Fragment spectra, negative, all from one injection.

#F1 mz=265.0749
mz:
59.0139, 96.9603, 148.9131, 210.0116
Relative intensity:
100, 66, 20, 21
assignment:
C2H3O2-, HO4S-, -, -
Annotation: Best ion formula, uncertain: C10H17O6S-. Retention 0.9 min. CE 77.

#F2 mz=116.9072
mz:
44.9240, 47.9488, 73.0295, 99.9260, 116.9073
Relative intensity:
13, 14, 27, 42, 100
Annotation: The ion is CCl3-. This scan alone may not settle the call. Retention 0.9 min. CE 77.

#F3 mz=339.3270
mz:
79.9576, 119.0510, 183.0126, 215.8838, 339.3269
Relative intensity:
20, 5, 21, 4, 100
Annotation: Best ion formula, uncertain: C22H43O2-. Retention 0.9 min. CE 77.

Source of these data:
Source: Escherichia coli
Mass spectrometer: Thermo Orbitrap Exploris 240
Run details: time: 2 h; dose: 4x MIC; material: bacterial cell pellet; strain: clinical isolate
Study: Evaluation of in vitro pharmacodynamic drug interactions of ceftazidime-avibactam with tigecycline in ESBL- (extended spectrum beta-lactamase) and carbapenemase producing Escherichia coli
